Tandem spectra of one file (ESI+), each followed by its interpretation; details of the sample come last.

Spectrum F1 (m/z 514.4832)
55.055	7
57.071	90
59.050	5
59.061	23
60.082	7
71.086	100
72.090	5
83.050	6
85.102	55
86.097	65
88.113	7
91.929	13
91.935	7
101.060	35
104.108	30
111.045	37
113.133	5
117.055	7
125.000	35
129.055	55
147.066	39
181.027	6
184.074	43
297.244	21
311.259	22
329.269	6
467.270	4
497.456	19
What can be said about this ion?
Tentative formulas, best first: C31H64NO4+, score 0.87. Assuming C31H64NO4+: assigned ions: 497.456 C31H61O4+, 329.269 C19H37O4+, 147.066 C6H11O4+, 129.055 C6H9O3+, 117.055 C5H9O3+, 113.133 C8H17+, 111.045 C6H7O2+, 101.060 C5H9O2+, 85.102 C6H13+, 83.050 C5H7O+, 71.086 C5H11+, 59.050 C3H7O+, 57.071 C4H9+, 55.055 C4H7+. RT = 4.6 min

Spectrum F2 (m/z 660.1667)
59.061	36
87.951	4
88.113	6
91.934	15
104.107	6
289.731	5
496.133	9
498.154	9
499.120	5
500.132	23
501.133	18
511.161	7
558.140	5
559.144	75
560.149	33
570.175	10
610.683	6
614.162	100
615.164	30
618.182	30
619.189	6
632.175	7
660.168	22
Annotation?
Mass differences fit CH2O2 to 614.162. Low-mass fragments fit 104.107 C5H14NO+, 88.113 C5H14N+, 59.061 C2H7N2+. RT = 4.5 min

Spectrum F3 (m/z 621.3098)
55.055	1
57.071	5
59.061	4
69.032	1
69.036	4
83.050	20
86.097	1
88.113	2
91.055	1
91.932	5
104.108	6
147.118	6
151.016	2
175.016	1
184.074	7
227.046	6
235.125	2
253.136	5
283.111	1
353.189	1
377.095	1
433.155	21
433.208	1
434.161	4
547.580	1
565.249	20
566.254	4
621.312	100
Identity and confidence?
Mass differences fit C4H8 to 565.249. Low-mass fragments fit 104.108 C5H14NO+, 88.113 C5H14N+, 86.097 C5H12N+, 59.061 C2H7N2+, 57.071 C4H9+, 55.055 C4H7+. Possible markers: 104.108 (choline). RT = 4.5 min

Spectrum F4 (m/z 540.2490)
59.061	7
71.086	4
73.029	6 (C3H5O2+)
86.097	4
88.113	4
89.061	8
91.929	4
102.056	5
103.040	100 (C4H7O3+)
104.108	12
133.086	4
184.074	4
315.129	38 (C17H25Cl2O+)
316.132	4
359.155	5 (C19H29Cl2O2+)
482.363	4
540.248	7 (C25H44Cl2NO7+ (precursor))
What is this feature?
Ion formula probably C25H44Cl2NO7+. RT = 4.5 min

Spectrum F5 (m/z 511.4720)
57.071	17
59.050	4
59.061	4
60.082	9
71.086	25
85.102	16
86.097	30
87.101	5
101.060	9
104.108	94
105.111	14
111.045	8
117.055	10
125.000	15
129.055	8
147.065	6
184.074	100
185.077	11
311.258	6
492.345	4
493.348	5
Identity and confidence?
Low-mass fragments fit 117.055 C5H9O3+, 104.108 C5H14NO+, 86.097 C5H12N+, 85.102 C6H13+, 71.086 C5H11+, 60.082 C3H10N+, 57.071 C4H9+. Possible markers: 104.108 (choline). RT = 4.6 min

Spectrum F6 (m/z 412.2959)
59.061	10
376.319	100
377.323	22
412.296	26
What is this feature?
Mass differences fit HCl to 376.319. Low-mass fragments fit 59.061 C2H7N2+. RT = 4.5 min

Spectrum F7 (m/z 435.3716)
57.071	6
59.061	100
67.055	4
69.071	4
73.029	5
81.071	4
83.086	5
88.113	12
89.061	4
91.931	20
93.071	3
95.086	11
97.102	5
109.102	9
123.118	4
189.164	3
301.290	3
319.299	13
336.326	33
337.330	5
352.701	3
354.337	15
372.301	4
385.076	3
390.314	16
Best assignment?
Ion formula probably C24H51O6+. May be an in-source fragment. Much of the strong signal is not assigned to this ion. RT = 4.5 min

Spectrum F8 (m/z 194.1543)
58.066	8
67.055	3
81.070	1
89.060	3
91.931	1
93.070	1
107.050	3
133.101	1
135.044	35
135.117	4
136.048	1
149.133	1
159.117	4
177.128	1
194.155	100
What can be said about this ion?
Likely formula C12H19NO ([M+H]+, ion C12H20NO+). RT = 4.5 min

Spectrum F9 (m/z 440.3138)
57.071	22 (C4H9+)
59.061	41
62.061	40
69.071	6 (C5H9+)
71.086	33 (C5H11+)
75.045	25 (C3H7O2+)
85.029	22 (C4H5O2+)
85.102	17 (C6H13+)
87.045	6 (C4H7O2+)
88.113	100
91.931	32
95.086	6 (C7H11+)
97.102	6 (C7H13+)
98.985	15 (H4O4P+)
99.045	10 (C5H7O2+)
101.060	10 (C5H9O2+)
102.128	25
109.102	9 (C8H13+)
111.045	6 (C6H7O2+)
129.055	20 (C6H9O3+)
147.066	7
155.010	5 (C3H8O5P+)
263.237	7 (C18H31O+)
320.350	5
397.273	17 (C19H42O6P+)
398.276	5
422.304	7 (C21H45NO5P+)
440.314	7 (C21H47NO6P+ (precursor))
What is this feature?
Ion formula probably C21H47NO6P+. A better scan would help confirm this. RT = 4.6 min

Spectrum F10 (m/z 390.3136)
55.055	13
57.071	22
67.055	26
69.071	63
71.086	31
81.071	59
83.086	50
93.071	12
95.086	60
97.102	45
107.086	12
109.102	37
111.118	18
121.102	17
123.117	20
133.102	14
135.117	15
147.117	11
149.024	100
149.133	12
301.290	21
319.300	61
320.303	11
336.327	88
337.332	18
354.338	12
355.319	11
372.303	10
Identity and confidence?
Mass differences fit HCl to 354.338. Low-mass fragments fit 121.102 C9H13+, 111.118 C8H15+, 109.102 C8H13+, 107.086 C8H11+, 97.102 C7H13+, 95.086 C7H11+, 93.071 C7H9+, 83.086 C6H11+, 81.071 C6H9+, 71.086 C5H11+, 69.071 C5H9+, 67.055 C5H7+, 57.071 C4H9+, 55.055 C4H7+. RT = 4.6 min

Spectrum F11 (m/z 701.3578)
57.071	6 (C4H9+)
71.050	7 (C4H7O+)
83.050	31 (C5H7O+)
101.060	5 (C5H9O2+)
113.000	4
129.070	3
189.032	100 (C7H10O4P+)
190.035	4
241.063	37 (C11H14O4P+)
245.094	45 (C11H18O4P+)
246.097	3
401.210	70 (C20H34O6P+)
402.213	9
701.359	34 (C35H59O10P2+ (precursor))
What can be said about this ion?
Ion formula probably C35H59O10P2+. RT = 4.6 min.
Structure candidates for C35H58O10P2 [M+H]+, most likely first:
COP(=O)(OCC(CO)(CO)COP(=O)(OC)Oc1ccc(C(C)(C)C)cc1C(C)(C)C)Oc1ccc(C(C)(C)C)cc1C(C)(C)C (in silico) 14%
not listed 86%

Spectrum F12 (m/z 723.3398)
57.071	2 (C4H9+)
59.061	2
71.050	2 (C4H7O+)
83.050	4 (C5H7O+)
88.113	2
91.932	1
101.061	1
102.128	6
113.001	1
189.032	25
190.036	1
241.063	3
245.094	6
323.139	6
393.181	3
401.210	3
423.192	7
517.172	2 (C21H36NaO9P2+)
723.341	100 (C35H58NaO10P2+ (precursor))
What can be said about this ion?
Likely formula C35H58O10P2 ([M+Na]+, ion C35H58NaO10P2+). Another ion of the same compound would help confirm this. RT = 4.6 min

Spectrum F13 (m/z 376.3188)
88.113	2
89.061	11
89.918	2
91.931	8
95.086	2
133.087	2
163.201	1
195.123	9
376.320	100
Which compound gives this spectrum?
Low-mass fragments fit 95.086 C7H11+, 89.061 C4H9O2+, 88.113 C5H14N+. Possible markers: 89.061 (polyethylene glycol unit). RT = 4.5 min

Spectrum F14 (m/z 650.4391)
59.061	5
86.097	18 (C5H12N+)
102.128	5 (C6H16N+)
125.000	12 (C2H6O4P+)
184.074	100
650.442	18 (C33H65NO9P+ (precursor))
Annotation?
A weak lead: PC 25:1;O, C33H65NO9P, [M]+. RT = 4.5 min

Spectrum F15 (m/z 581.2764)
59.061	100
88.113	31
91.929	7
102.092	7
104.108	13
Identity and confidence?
Low-mass fragments fit 104.108 C5H14NO+, 88.113 C5H14N+, 59.061 C2H7N2+. RT = 4.6 min

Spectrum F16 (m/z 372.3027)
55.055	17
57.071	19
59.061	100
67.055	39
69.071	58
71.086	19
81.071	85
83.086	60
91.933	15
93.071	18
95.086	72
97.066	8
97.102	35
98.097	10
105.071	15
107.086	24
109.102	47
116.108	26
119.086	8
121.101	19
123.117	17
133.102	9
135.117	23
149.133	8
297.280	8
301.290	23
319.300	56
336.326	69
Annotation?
Tentative formulas, best first: C23H38N3O+, score 0.09. Mass differences fit HCl to 336.326. Low-mass fragments fit 109.102 C8H13+, 107.086 C8H11+, 105.071 C8H9+, 98.097 C6H12N+, 97.102 C7H13+, 95.086 C7H11+, 93.071 C7H9+, 83.086 C6H11+, 81.071 C6H9+, 71.086 C5H11+, 69.071 C5H9+, 67.055 C5H7+, 59.061 C2H7N2+, 57.071 C4H9+, 55.055 C4H7+. RT = 4.5 min

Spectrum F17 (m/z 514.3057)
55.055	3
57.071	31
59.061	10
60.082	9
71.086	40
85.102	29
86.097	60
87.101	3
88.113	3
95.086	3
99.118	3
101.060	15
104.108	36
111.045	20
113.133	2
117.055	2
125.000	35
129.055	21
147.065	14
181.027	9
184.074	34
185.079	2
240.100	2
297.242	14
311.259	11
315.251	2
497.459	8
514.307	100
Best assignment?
Low-mass fragments fit 104.108 C5H14NO+, 99.118 C7H15+, 88.113 C5H14N+, 86.097 C5H12N+, 85.102 C6H13+, 71.086 C5H11+, 60.082 C3H10N+, 59.061 C2H7N2+, 57.071 C4H9+. Possible markers: 104.108 (choline). RT = 4.5 min

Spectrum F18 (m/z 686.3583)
57.071	10 (C4H9+)
59.061	4
73.029	3
73.048	7
83.050	39 (C5H7O+)
91.058	10
147.117	8 (C11H15+)
175.016	4 (C6H8O4P+)
181.026	68 (C5H10O5P+)
189.032	18 (C7H10O4P+)
227.047	13 (C10H12O4P+)
241.063	3
245.095	5 (C11H18O4P+)
257.059	4
283.110	8 (C14H20O4P+)
313.121	29 (C15H22O5P+)
360.030	4
369.183	46 (C19H30O5P+)
370.186	7
429.089	3
430.089	3
431.089	4
557.209	16 (C26H39O9P2+)
558.211	4
613.270	20 (C30H47O9P2+)
614.270	5 (C29H46NO9P2+)
669.333	100 (C34H55O9P2+)
670.336	28
Best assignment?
Likely formula C34H54O9P2 ([M+NH4]+, ion C34H58NO9P2+). RT = 4.5 min

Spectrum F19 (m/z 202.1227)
174.092	44 (C11H12NO+)
175.095	4
202.123	100 (C13H16NO+ (precursor))
What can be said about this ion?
[M+H]+ of C13H15NO; best candidate, uncertain: 6-ethoxy-2,4-dimethylquinoline, CCOc1ccc2nc(C)cc(C)c2c1. RT = 4.5 min.
Structure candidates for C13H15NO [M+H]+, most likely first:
6-ethoxy-2,4-dimethylquinoline, CCOc1ccc2nc(C)cc(C)c2c1 66%
not listed 34%

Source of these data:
Species: Homo sapiens
MS platform: Q-Exactive
Preparation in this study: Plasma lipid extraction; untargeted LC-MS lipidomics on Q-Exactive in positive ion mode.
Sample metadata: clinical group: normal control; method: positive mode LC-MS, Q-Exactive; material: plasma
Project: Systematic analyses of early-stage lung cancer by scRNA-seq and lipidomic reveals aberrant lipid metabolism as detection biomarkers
